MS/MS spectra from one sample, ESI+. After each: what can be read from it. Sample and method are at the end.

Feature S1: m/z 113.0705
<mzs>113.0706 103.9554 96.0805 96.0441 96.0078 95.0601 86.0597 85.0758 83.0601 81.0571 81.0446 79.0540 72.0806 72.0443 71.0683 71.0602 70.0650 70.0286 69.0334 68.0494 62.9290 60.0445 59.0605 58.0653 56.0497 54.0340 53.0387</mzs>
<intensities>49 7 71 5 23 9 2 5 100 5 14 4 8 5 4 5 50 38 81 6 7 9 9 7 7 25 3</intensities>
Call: C5H9N2O+; most likely C5H8N2O as [M+H]+. No structure assigned. RT = 5.5 min.
Peaks: 113.0706 C5H9N2O+ (precursor) | 96.0441 C5H6NO+ | 95.0601 C5H7N2+ | 85.0758 C4H9N2+ | 83.0601 C4H7N2+ | 81.0446 C4H5N2+ | 72.0443 C3H6NO+ | 71.0602 C3H7N2+ | 70.0650 C4H8N+ | 70.0286 C3H4NO+ | 69.0334 C4H5O+ | 68.0494 C4H6N+ | 60.0445 C2H6NO+ | 59.0605 C2H7N2+ | 58.0653 C3H8N+ | 56.0497 C3H6N+ | 54.0340 C3H4N+
Candidates for C5H8N2O [M+H]+, with the chance of each: 2H-pyrimidin-1-ylmethanol, OCN1C=CC=NC1 (9%) | 1H-pyrazin-4-ylmethanol, OCN1C=CNC=C1 (3%) | not listed (88%)

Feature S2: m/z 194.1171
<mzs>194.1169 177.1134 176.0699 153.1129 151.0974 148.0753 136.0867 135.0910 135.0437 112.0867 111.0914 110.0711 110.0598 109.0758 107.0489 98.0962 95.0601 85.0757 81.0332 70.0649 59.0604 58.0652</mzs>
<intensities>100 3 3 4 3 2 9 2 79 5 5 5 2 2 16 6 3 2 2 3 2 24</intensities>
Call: Tentatively (4-carboxyphenyl)methyl-trimethylazanium, C[N+](C)(C)Cc1ccc(C(=O)O)cc1 or a related isomer (C11H16NO2, [M]+). RT = 5.5 min.
Peaks: 194.1169 C11H16NO2+ (precursor) | 135.0437 C8H7O2+ | 107.0489 C7H7O+ | 98.0962 C6H12N+ | 70.0649 C4H8N+ | 58.0652 C3H8N+
Candidates for C11H16NO2 [M]+, with the chance of each: (4-carboxyphenyl)methyl-trimethylazanium, C[N+](C)(C)Cc1ccc(C(=O)O)cc1 (33%) | (3-carboxyphenyl)methyl-trimethylazanium, C[N+](C)(C)Cc1cccc(C(=O)O)c1 (6%) | not listed (61%)

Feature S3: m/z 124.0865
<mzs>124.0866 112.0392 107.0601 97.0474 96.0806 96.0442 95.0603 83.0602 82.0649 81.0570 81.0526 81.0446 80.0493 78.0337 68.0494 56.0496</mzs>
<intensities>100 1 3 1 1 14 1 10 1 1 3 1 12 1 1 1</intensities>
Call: The ion is C6H10N3+. May be an in-source fragment. RT = 5.7 min.
Peaks: 124.0866 C6H10N3+ (precursor) | 107.0601 C6H7N2+ | 95.0603 C5H7N2+ | 83.0602 C4H7N2+ | 82.0649 C5H8N+ | 81.0446 C4H5N2+ | 80.0493 C5H6N+ | 78.0337 C5H4N+ | 68.0494 C4H6N+ | 56.0496 C3H6N+

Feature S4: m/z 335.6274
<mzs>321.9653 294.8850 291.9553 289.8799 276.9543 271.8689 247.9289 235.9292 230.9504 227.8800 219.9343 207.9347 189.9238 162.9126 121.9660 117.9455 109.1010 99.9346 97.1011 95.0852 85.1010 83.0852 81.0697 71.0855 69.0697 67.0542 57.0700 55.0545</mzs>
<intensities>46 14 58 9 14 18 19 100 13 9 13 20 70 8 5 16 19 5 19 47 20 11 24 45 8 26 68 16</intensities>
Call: Low-mass fragments fit 109.1010 C8H13+, 97.1011 C7H13+, 95.0852 C7H11+, 85.1010 C6H13+, 83.0852 C6H11+, 81.0697 C6H9+, 71.0855 C5H11+, 69.0697 C5H9+, 67.0542 C5H7+, 57.0700 C4H9+, 55.0545 C4H7+. No confident formula. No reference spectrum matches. RT = 5.7 min

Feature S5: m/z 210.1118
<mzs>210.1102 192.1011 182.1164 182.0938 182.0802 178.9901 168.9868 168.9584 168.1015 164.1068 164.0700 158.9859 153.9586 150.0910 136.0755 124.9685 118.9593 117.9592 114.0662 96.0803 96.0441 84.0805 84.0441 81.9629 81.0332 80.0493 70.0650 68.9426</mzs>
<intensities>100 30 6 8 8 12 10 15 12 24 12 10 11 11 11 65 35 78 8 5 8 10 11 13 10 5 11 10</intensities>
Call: Neutral losses: H2O to 192.1011, C2H2O to 168.1015, CH2O2 to 164.1068, C2H6O to 164.0700. Low-mass fragments fit 164.1068 C10H14NO+, 150.0910 C9H12NO+, 136.0755 C8H10NO+, 96.0803 C6H10N+, 96.0441 C5H6NO+, 84.0805 C5H10N+, 84.0441 C4H6NO+, 81.0332 C5H5O+, 80.0493 C5H6N+, 70.0650 C4H8N+. No confident formula. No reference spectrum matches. RT = 5.7 min

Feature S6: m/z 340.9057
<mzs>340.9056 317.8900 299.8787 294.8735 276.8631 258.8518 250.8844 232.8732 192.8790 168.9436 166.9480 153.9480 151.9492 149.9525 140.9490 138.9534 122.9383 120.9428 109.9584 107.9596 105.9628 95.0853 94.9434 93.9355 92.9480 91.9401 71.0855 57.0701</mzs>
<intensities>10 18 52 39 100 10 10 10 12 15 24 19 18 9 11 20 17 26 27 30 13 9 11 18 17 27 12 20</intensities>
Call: Reads as inorganic or metal-containing ion. RT = 5.7 min

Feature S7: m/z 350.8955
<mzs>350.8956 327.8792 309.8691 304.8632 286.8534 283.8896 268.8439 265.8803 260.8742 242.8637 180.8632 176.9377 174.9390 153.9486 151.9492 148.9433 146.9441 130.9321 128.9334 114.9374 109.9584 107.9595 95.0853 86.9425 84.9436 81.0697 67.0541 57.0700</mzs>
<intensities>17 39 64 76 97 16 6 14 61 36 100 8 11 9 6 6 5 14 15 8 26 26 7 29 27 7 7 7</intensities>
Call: Reads as inorganic or metal-containing ion. RT = 5.7 min

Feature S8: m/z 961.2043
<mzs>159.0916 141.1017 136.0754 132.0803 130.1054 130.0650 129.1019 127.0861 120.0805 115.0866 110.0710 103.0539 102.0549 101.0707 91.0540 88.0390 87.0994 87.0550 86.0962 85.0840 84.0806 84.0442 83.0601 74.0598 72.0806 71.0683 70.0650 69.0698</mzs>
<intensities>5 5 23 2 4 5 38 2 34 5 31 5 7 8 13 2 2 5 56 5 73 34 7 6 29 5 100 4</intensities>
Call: Low-mass fragments fit 159.0916 C10H11N2+, 141.1017 C7H13N2O+, 136.0754 C8H10NO+, 130.0650 C9H8N+, 129.1019 C6H13N2O+, 120.0805 C8H10N+, 115.0866 C5H11N2O+, 110.0710 C5H8N3+, 103.0539 C8H7+, 102.0549 C4H8NO2+, 101.0707 C4H9N2O+, 91.0540 C7H7+, 87.0550 C3H7N2O+, 86.0962 C5H12N+, 84.0806 C5H10N+, 84.0442 C4H6NO+, 83.0601 C4H7N2+, 74.0598 C3H8NO+, 72.0806 C4H10N+, 70.0650 C4H8N+. No confident formula. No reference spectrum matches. RT = 5.8 min

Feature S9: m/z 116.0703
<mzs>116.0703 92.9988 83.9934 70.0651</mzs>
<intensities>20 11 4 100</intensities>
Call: [M+H]+ of C5H9NO2, probably Proline, O=C(O)C1CCCN1. Class: Carboxylic acids and derivatives. RT = 5.8 min.
Peaks: 116.0703 C5H10NO2+ (precursor) | 70.0651 C4H8N+ pyrrolinium (proline/pyrrolidine immonium)
Candidates for C5H9NO2 [M+H]+, with the chance of each: Proline, O=C(O)C1CCCN1 (74%) | 2-(prop-1-enylamino)acetic acid, CC=CNCC(=O)O (5%) | 2-iminopentanoic acid, CCCC(=N)C(=O)O (4%) | not listed (17%)

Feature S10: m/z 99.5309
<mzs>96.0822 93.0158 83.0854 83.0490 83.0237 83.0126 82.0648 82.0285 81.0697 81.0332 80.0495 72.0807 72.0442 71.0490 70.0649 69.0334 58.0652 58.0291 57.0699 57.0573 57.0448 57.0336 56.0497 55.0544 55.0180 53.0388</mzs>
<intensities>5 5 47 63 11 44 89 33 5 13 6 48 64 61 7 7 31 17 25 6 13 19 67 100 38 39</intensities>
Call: No confident formula. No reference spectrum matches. RT = 5.8 min

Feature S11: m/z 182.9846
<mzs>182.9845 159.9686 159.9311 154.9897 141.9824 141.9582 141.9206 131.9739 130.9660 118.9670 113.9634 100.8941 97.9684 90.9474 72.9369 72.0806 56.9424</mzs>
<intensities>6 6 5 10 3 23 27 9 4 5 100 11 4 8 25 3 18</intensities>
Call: Reads as inorganic or metal-containing ion. RT = 5.8 min

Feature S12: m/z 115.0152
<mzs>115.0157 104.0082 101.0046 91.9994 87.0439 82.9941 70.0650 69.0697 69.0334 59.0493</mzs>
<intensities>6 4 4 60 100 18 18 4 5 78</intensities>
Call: No confident formula. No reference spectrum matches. RT = 5.9 min

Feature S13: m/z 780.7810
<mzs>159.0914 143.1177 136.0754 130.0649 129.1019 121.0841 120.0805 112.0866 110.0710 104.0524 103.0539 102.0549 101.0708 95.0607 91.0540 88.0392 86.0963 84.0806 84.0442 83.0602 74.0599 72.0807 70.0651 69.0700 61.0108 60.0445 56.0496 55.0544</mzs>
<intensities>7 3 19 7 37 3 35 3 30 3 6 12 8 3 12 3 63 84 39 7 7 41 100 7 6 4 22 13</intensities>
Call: Low-mass fragments fit 159.0914 C10H11N2+, 136.0754 C8H10NO+, 130.0649 C9H8N+, 129.1019 C6H13N2O+, 120.0805 C8H10N+, 110.0710 C5H8N3+, 103.0539 C8H7+, 102.0549 C4H8NO2+, 101.0708 C4H9N2O+, 91.0540 C7H7+, 86.0963 C5H12N+, 84.0806 C5H10N+, 84.0442 C4H6NO+, 83.0602 C4H7N2+, 74.0599 C3H8NO+, 72.0807 C4H10N+, 70.0651 C4H8N+, 69.0700 C5H9+, 56.0496 C3H6N+, 55.0544 C4H7+. No confident formula. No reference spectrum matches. RT = 5.9 min

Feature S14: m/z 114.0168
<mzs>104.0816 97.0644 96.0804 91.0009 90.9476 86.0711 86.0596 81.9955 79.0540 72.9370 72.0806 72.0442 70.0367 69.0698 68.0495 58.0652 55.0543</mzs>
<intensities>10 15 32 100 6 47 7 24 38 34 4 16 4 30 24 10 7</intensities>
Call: No confident formula. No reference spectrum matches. RT = 5.9 min

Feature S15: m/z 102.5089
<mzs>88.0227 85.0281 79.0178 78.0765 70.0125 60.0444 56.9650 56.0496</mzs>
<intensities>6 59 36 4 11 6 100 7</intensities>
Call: No confident formula. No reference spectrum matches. RT = 5.9 min

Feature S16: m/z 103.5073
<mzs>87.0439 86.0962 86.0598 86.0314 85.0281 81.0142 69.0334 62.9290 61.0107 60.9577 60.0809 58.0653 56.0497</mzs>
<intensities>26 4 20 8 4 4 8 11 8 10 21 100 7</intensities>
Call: No confident formula. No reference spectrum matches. RT = 5.9 min

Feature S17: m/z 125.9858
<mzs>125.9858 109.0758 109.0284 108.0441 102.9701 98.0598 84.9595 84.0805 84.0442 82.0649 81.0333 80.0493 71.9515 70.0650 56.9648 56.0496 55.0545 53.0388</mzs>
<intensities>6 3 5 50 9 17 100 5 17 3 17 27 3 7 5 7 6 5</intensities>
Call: Likely calcium adduct ion: CaC3H4NO2+. RT = 5.9 min

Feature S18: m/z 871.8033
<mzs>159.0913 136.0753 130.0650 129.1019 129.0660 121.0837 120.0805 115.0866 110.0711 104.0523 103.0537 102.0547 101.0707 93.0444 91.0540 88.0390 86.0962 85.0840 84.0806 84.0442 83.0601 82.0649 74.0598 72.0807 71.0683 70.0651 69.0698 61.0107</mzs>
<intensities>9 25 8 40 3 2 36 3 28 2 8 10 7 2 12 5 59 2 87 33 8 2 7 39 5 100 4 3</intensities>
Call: Low-mass fragments fit 159.0913 C10H11N2+, 136.0753 C8H10NO+, 130.0650 C9H8N+, 129.1019 C6H13N2O+, 120.0805 C8H10N+, 110.0711 C5H8N3+, 103.0537 C8H7+, 102.0547 C4H8NO2+, 101.0707 C4H9N2O+, 91.0540 C7H7+, 86.0962 C5H12N+, 84.0806 C5H10N+, 84.0442 C4H6NO+, 83.0601 C4H7N2+, 74.0598 C3H8NO+, 72.0807 C4H10N+, 70.0651 C4H8N+. No confident formula. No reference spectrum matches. RT = 5.9 min

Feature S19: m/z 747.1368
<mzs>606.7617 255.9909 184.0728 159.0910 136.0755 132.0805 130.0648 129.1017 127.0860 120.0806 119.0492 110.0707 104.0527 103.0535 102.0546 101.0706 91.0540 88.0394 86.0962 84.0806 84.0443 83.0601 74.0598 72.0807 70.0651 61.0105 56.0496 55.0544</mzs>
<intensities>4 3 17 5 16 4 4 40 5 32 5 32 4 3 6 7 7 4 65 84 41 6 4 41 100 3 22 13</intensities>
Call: Low-mass fragments fit 159.0910 C10H11N2+, 136.0755 C8H10NO+, 129.1017 C6H13N2O+, 120.0806 C8H10N+, 110.0707 C5H8N3+, 102.0546 C4H8NO2+, 101.0706 C4H9N2O+, 91.0540 C7H7+, 86.0962 C5H12N+, 84.0806 C5H10N+, 84.0443 C4H6NO+, 83.0601 C4H7N2+, 72.0807 C4H10N+, 70.0651 C4H8N+, 56.0496 C3H6N+, 55.0544 C4H7+. No confident formula. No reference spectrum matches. RT = 5.9 min

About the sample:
Organism or sample type: Mus musculus
Instrument: Q Exactive
Material: stomach tissue
Time: 89 days
Stomach position: middle
Method: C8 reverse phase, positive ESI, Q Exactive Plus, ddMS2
Health: uninfected
Study: Mice GIMap Stomach Positive
